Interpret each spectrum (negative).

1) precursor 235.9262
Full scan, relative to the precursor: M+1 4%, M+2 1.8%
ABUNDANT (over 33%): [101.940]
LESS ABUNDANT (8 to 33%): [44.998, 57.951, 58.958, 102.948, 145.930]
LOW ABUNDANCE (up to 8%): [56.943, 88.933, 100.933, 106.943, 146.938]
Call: Likely inorganic or metal-containing ion. Confidence 0.80. RT = 5.9 min Energy setting: 35.

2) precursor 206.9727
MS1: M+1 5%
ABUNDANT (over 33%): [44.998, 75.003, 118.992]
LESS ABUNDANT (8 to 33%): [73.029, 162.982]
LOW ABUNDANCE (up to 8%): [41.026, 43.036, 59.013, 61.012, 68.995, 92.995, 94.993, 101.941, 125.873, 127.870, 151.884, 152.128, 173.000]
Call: Neutral losses: CO2 to 162.982. RT = 5.9 min Energy setting: 35.

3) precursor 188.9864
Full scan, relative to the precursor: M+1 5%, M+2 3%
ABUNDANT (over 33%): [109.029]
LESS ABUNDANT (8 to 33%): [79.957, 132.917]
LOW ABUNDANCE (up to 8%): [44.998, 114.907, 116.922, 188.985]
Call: Ion C6H5O5S-, likely [M-H]- of C6H6O5S; structure open. A better scan would help confirm this. Confidence 0.93. RT = 5.9 min Energy setting: 35.
Chance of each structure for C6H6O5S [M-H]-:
23% Pyrocatechol sulfate, O=S(=O)(O)Oc1ccccc1O
11% Quinol sulfate, O=S(=O)(O)Oc1ccc(O)cc1
3% resorcinol sulfate, O=S(=O)(O)Oc1cccc(O)c1
63% none of these
Assigned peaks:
109.029 = C6H5O2- (loss of SO3)
188.985 = C6H5O5S- (precursor)

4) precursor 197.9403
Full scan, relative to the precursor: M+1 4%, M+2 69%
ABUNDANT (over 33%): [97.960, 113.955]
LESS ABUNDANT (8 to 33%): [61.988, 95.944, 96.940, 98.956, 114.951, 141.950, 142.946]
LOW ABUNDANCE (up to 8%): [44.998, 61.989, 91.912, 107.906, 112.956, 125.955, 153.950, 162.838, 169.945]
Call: Likely inorganic or metal-containing ion. Confidence 0.80. RT = 5.9 min Energy setting: 35.

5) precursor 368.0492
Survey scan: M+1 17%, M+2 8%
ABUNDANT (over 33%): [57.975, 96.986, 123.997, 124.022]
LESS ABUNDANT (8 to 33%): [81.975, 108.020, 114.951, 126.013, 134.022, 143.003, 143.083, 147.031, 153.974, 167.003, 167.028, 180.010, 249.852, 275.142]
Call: Ion C13H14N5O4S2-, likely [M-H]- of C13H15N5O4S2; structure open. Likely class: Lactams. Confidence 0.71. RT = 5.9 min Energy setting: 35.
Chance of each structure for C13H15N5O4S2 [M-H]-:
43% CC1OC(=O)C2=C1CSC(CNC(=O)C(=NO)c1csc(N)n1)N2
3% CC=C1CSC(CNC(=O)C(=NO)c2csc(N)n2)N=C1C(=O)O (in silico)
54% none of these
Assigned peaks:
57.975 = CNS-
81.975 = C3NS-
96.986 = C3HN2S-
108.020 = C4H2N3O-
114.951 = H3O3S2-
123.997 = C4H2N3S-
124.022 = C6H6NS-
126.013 = C4H4N3S-
167.003 = C5H3N4OS-
167.028 = C7H7N2OS-
180.010 = C6H4N4OS-•

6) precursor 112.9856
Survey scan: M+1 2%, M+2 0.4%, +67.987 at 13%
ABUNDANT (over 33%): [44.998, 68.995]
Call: Likely Trifluoroacetic acid, O=C(O)C(F)(F)F (C2HF3O2, [M-H]-). Likely class: Carboxylic acids and derivatives. Confidence 0.81. RT = 5.9 min Energy setting: 35.
Chance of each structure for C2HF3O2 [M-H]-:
81% Trifluoroacetic acid, O=C(O)C(F)(F)F
19% none of these
Assigned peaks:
68.995 = CF3- (loss of CO2)

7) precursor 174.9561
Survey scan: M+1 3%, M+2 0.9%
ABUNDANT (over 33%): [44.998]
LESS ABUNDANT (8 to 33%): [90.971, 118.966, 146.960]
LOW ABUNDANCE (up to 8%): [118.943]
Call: Likely inorganic or metal-containing ion. Confidence 0.80. RT = 5.9 min Energy setting: 35.

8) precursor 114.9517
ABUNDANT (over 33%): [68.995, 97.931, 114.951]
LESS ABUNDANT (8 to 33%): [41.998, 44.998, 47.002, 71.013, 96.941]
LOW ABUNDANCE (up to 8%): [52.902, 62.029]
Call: Neutral losses: H2O to 96.941. RT = 5.9 min Energy setting: 35.

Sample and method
Source: Homo sapiens
MS platform: Thermo Orbitrap Fusion Lumos Tribrid
Material: bone marrow serum
Treatment: CD19 CAR T cell therapy
Time: day 28 after CAR T infusion
Method: reversed-phase negative
Clinical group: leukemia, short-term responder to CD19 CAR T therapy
Sample metadata: sample source: Bone marrow serum
Dataset: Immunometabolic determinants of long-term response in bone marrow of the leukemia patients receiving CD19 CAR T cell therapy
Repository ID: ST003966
